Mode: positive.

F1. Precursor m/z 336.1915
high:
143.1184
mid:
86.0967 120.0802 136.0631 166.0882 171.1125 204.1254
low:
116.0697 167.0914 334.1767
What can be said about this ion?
Best ion formula, uncertain: C17H26N3O4+. Confidence 0.60. Retention time: 143 s.
Annotated peaks: 171.1125: C8H15N2O2+ | 143.1184: C7H15N2O+ | 120.0802: C8H10N+ | 116.0697: C5H10NO2+ | 86.0967: C5H12N+
Candidates for C17H25N3O4 [M+H]+, with the chance of each: 0.38 Gly-Leu-Phe, CC(C)CC(NC(=O)CN)C(=O)NC(Cc1ccccc1)C(=O)O | 0.06 Leu-Gly-Phe, CC(C)CC(N)C(=O)NCC(=O)NC(Cc1ccccc1)C(=O)O | 0.03 Gly-Ile-Phe, CCC(C)C(NC(=O)CN)C(=O)NC(Cc1ccccc1)C(=O)O | 0.53 something else

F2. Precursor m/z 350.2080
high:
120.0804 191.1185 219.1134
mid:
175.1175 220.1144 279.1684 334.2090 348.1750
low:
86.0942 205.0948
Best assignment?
Tentatively Phe-Ala-Leu, CC(C)CC(NC(=O)C(C)NC(=O)C(N)Cc1ccccc1)C(=O)O or a related isomer (C18H27N3O4, [M+H]+). Confidence 0.60. Retention time: 148 s.
Annotated peaks: 279.1684: C15H23N2O3+ loss of C3H5NO | 219.1134: C12H15N2O2+ | 191.1185: C11H15N2O+ | 120.0804: C8H10N+
Candidates for C18H27N3O4 [M+H]+, with the chance of each: 0.20 Ala-Phe-Leu, CC(C)CC(NC(=O)C(Cc1ccccc1)NC(=O)C(C)N)C(=O)O | 0.13 Phe-Ala-Leu, CC(C)CC(NC(=O)C(C)NC(=O)C(N)Cc1ccccc1)C(=O)O | 0.67 something else

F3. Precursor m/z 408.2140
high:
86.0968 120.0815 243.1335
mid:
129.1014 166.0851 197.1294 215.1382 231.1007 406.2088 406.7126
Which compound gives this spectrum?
Ion C20H30N3O6+, likely [M+H]+ of C20H29N3O6; structure open. Confidence 0.84. Retention time: 146 s.
Annotated peaks: 243.1335: C11H19N2O4+ | 231.1007: C14H15O3+ | 215.1382: C10H19N2O3+ | 197.1294: C10H17N2O2+ | 166.0851: C9H12NO2+ | 129.1014: C6H13N2O+ | 120.0815: C8H10N+ | 86.0968: C5H12N+
Candidates for C20H29N3O6 [M+H]+, with the chance of each: 0.20 Glu-Ile-Phe, CCC(C)C(NC(=O)C(N)CCC(=O)O)C(=O)NC(Cc1ccccc1)C(=O)O | 0.07 Leu-Glu-Phe, CC(C)CC(N)C(=O)NC(CCC(=O)O)C(=O)NC(Cc1ccccc1)C(=O)O | 0.06 Glu-Leu-Phe, CC(C)CC(NC(=O)C(N)CCC(=O)O)C(=O)NC(Cc1ccccc1)C(=O)O | 0.04 Ile-Glu-Phe, CCC(C)C(N)C(=O)NC(CCC(=O)O)C(=O)NC(Cc1ccccc1)C(=O)O | 0.63 something else

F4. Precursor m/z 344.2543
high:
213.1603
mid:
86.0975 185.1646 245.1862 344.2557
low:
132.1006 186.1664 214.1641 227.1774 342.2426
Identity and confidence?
Tentatively Ile-Val-Leu, CCC(C)C(N)C(=O)NC(C(=O)NC(CC(C)C)C(=O)O)C(C)C or a related isomer (C17H33N3O4, [M+H]+). Likely class: Polypeptides. Confidence 0.50. Retention time: 143 s.
Annotated peaks: 344.2557: C17H34N3O4+ precursor | 245.1862: C12H25N2O3+ loss of C5H9NO | 227.1774: C12H23N2O2+ | 213.1603: C11H21N2O2+ | 185.1646: C10H21N2O+ | 132.1006: C6H14NO2+ | 86.0975: C5H12N+

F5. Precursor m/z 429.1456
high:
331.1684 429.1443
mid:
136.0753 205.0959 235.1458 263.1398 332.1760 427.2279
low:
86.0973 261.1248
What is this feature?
Ion C15H30N2O8PS+, likely [M+H]+ of C15H29N2O8PS; structure open. Likely class: Carboxylic acids and derivatives. This scan alone may not settle the call. Confidence 0.90. Retention time: 142 s.
Annotated peaks: 429.1443: C15H30N2O8PS+ precursor | 331.1684: C15H27N2O4S+ loss of H3PO4 | 205.0959: C11H13N2O2+ | 136.0753: C8H10NO+ | 86.0973: C5H12N+
Candidates for C15H29N2O8PS [M+H]+, with the chance of each: 0.10 butanoyl-4'-phosphopantetheine, CCCC(=O)SCCNC(=O)CCNC(=O)C(O)C(C)(C)COP(=O)(O)O | 0.90 something else

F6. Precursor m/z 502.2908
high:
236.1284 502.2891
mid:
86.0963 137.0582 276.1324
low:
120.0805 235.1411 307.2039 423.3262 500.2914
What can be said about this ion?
Best ion formula, uncertain: C22H40N5O8+. This spectrum alone may not be enough to confirm it. Confidence 0.55. Retention time: 142 s.
Annotated peaks: 502.2891: C22H40N5O8+ precursor | 236.1284: C13H18NO3+ | 235.1411: C8H19N4O4+ | 120.0805: C8H10N+ | 86.0963: C5H12N+

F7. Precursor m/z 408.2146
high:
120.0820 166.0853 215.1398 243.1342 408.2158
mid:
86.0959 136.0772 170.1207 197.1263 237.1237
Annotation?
Ion C20H30N3O6+, likely [M+H]+ of C20H29N3O6; structure open. Confidence 0.88. Retention time: 147 s.
Annotated peaks: 408.2158: C20H30N3O6+ precursor | 243.1342: C11H19N2O4+ | 237.1237: C12H17N2O3+ | 215.1398: C10H19N2O3+ | 166.0853: C9H12NO2+ | 120.0820: C8H10N+ | 86.0959: C5H12N+
Candidates for C20H29N3O6 [M+H]+, with the chance of each: 0.20 Glu-Ile-Phe, CCC(C)C(NC(=O)C(N)CCC(=O)O)C(=O)NC(Cc1ccccc1)C(=O)O | 0.07 Glu-Leu-Phe, CC(C)CC(NC(=O)C(N)CCC(=O)O)C(=O)NC(Cc1ccccc1)C(=O)O | 0.03 Leu-Glu-Phe, CC(C)CC(N)C(=O)NC(CCC(=O)O)C(=O)NC(Cc1ccccc1)C(=O)O | 0.70 something else

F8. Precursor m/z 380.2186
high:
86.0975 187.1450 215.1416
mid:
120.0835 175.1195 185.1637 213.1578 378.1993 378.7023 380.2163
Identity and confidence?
Best ion formula, uncertain: C19H30N3O5+. This scan alone may not settle the call. Confidence 0.79. Retention time: 147 s.
Annotated peaks: 380.2163: C19H30N3O5+ precursor | 187.1450: C9H19N2O2+ | 185.1637: C10H21N2O+ | 86.0975: C5H12N+

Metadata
Sample origin: Mus musculus
Instrument: Bruker impact HD (Q-TOF)
Time: embryonic day 17.5
Material: cecum
Study: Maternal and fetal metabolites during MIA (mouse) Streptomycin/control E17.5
